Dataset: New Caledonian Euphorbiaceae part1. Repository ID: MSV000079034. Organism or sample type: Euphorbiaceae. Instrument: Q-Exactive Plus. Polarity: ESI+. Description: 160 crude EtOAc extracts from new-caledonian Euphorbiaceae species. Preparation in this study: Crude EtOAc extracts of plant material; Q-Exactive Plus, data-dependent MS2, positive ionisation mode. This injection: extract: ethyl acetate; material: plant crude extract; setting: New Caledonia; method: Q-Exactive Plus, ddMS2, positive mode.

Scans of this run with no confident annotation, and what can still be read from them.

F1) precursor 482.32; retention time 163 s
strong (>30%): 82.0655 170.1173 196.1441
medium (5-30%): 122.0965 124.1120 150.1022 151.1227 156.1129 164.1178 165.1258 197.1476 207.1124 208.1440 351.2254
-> Low-mass fragments fit 164.1178 C9H14N3+, 156.1129 C7H14N3O+, 151.1227 C9H15N2+, 150.1022 C8H12N3+, 124.1120 C8H14N+, 122.0965 C8H12N+, 82.0655 C5H8N+.

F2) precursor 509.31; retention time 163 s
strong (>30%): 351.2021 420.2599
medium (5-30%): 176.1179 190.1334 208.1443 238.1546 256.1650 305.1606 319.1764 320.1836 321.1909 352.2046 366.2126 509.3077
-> Unknown.

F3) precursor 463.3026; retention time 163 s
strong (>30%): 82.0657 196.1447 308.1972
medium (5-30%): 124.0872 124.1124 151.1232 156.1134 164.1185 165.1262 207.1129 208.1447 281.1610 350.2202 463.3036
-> Low-mass fragments fit 164.1185 C9H14N3+, 156.1134 C7H14N3O+, 151.1232 C9H15N2+, 124.1124 C8H14N+, 124.0872 C6H10N3+, 82.0657 C5H8N+.

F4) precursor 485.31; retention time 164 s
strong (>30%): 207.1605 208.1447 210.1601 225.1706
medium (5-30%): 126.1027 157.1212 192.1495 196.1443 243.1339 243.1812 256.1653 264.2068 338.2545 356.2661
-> Low-mass fragments fit 126.1027 C6H12N3+.

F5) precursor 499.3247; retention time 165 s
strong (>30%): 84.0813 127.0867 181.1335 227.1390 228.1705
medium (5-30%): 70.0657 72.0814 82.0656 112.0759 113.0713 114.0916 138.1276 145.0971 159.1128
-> Low-mass fragments fit 145.0971 C6H13N2O2+, 138.1276 C9H16N+, 127.0867 C6H11N2O+, 114.0916 C6H12NO+, 113.0713 C5H9N2O+, 112.0759 C6H10NO+, 84.0813 C5H10N+, 82.0656 C5H8N+, 72.0814 C4H10N+, 70.0657 C4H8N+.

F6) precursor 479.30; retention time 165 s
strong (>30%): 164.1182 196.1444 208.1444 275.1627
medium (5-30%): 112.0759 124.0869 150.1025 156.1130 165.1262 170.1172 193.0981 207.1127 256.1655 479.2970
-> Low-mass fragments fit 164.1182 C9H14N3+, 156.1130 C7H14N3O+, 150.1025 C8H12N3+, 124.0869 C6H10N3+, 112.0759 C6H10NO+.

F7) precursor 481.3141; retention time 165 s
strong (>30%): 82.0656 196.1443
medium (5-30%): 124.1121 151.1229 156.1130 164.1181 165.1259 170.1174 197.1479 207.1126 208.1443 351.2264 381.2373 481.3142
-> Low-mass fragments fit 164.1181 C9H14N3+, 156.1130 C7H14N3O+, 151.1229 C9H15N2+, 124.1121 C8H14N+, 82.0656 C5H8N+.

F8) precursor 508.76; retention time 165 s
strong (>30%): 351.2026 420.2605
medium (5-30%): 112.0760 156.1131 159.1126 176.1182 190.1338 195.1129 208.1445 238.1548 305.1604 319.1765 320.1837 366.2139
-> Low-mass fragments fit 156.1131 C7H14N3O+, 112.0760 C6H10NO+.

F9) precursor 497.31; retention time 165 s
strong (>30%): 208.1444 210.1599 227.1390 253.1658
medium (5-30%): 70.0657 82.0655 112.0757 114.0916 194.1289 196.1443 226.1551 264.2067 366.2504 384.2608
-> Low-mass fragments fit 114.0916 C6H12NO+, 82.0655 C5H8N+, 70.0657 C4H8N+.

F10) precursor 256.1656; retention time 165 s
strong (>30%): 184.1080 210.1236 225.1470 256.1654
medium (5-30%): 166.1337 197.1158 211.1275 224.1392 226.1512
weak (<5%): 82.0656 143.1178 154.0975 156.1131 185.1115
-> Low-mass fragments fit 166.1337 C9H16N3+, 156.1131 C7H14N3O+, 82.0656 C5H8N+.

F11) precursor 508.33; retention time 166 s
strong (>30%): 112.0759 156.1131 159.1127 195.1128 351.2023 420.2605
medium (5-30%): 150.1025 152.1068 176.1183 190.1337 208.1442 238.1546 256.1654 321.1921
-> Low-mass fragments fit 156.1131 C7H14N3O+, 150.1025 C8H12N3+, 112.0759 C6H10NO+.

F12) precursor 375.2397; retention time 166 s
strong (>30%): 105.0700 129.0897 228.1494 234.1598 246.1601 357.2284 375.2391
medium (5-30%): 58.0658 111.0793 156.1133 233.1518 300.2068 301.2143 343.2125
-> Low-mass fragments fit 156.1133 C7H14N3O+, 105.0700 C8H9+, 58.0658 C3H8N+.

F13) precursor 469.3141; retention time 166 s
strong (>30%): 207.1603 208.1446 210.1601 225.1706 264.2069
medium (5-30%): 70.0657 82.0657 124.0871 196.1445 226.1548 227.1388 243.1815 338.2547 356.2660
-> Low-mass fragments fit 124.0871 C6H10N3+, 82.0657 C5H8N+, 70.0657 C4H8N+.

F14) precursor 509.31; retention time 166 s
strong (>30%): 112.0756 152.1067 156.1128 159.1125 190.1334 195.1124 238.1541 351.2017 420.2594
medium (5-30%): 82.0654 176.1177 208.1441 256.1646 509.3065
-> Low-mass fragments fit 156.1128 C7H14N3O+, 82.0654 C5H8N+.

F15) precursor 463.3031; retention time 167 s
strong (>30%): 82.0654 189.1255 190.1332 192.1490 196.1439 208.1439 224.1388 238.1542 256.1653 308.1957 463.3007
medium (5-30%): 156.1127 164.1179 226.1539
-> Low-mass fragments fit 164.1179 C9H14N3+, 156.1127 C7H14N3O+, 82.0654 C5H8N+.

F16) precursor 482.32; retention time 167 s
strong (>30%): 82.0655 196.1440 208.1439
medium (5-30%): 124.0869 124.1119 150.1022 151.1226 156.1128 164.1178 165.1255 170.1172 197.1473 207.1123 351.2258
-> Low-mass fragments fit 164.1178 C9H14N3+, 156.1128 C7H14N3O+, 151.1226 C9H15N2+, 150.1022 C8H12N3+, 124.1119 C8H14N+, 124.0869 C6H10N3+, 82.0655 C5H8N+.

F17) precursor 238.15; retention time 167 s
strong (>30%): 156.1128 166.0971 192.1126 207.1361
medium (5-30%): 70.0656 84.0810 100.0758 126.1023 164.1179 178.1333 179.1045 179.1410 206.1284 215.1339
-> Unknown.

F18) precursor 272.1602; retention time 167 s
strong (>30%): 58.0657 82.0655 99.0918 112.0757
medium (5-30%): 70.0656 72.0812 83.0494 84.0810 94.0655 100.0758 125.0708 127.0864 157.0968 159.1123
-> Low-mass fragments fit 100.0758 C5H10NO+, 99.0918 C5H11N2+, 94.0655 C6H8N+, 84.0810 C5H10N+, 83.0494 C5H7O+, 82.0655 C5H8N+, 72.0812 C4H10N+, 70.0656 C4H8N+, 58.0657 C3H8N+.

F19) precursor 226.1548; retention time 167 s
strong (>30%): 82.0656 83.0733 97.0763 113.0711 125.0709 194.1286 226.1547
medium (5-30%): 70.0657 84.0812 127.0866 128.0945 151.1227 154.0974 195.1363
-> Low-mass fragments fit 154.0974 C7H12N3O+, 151.1227 C9H15N2+, 127.0866 C6H11N2O+, 113.0711 C5H9N2O+, 97.0763 C5H9N2+, 84.0812 C5H10N+, 82.0656 C5H8N+, 70.0657 C4H8N+.

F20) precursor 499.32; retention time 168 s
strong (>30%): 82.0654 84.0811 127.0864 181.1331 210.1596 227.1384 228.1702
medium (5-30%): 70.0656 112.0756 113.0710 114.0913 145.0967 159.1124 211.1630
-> Low-mass fragments fit 145.0967 C6H13N2O2+, 113.0710 C5H9N2O+, 84.0811 C5H10N+, 82.0654 C5H8N+, 70.0656 C4H8N+.

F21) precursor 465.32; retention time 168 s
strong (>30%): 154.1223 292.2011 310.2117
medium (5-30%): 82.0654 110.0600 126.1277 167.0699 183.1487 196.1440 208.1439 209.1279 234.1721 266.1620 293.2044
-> Low-mass fragments fit 126.1277 C8H16N+, 82.0654 C5H8N+.

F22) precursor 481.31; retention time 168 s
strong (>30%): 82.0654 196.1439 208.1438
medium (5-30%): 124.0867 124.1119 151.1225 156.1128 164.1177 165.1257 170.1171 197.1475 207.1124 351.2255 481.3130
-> Low-mass fragments fit 164.1177 C9H14N3+, 156.1128 C7H14N3O+, 151.1225 C9H15N2+, 124.1119 C8H14N+, 124.0867 C6H10N3+, 82.0654 C5H8N+.

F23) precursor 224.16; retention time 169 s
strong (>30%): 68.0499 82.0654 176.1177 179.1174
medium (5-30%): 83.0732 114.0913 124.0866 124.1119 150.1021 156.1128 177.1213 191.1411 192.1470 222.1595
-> Not annotated.

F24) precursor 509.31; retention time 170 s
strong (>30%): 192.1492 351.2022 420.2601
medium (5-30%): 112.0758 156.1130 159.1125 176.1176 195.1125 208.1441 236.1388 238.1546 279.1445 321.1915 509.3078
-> Low-mass fragments fit 156.1130 C7H14N3O+, 112.0758 C6H10NO+.

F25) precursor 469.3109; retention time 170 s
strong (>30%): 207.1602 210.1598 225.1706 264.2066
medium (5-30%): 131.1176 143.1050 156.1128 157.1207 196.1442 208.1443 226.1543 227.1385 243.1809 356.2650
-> Low-mass fragments fit 156.1128 C7H14N3O+.

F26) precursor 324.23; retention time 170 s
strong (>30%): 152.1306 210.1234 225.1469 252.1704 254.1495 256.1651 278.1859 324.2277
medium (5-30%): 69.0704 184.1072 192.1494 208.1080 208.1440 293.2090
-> Low-mass fragments fit 69.0704 C5H9+.

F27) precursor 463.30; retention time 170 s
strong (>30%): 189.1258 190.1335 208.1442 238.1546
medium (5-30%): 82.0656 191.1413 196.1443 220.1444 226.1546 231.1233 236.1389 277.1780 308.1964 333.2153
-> Low-mass fragments fit 82.0656 C5H8N+.

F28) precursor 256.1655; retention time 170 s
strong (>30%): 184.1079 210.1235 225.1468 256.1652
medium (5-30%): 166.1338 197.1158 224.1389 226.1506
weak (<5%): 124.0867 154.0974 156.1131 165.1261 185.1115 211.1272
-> Low-mass fragments fit 166.1338 C9H16N3+.

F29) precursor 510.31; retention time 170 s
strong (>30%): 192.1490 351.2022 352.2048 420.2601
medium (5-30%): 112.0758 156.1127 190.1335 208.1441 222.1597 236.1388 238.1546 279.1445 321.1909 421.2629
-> Low-mass fragments fit 156.1127 C7H14N3O+, 112.0758 C6H10NO+.
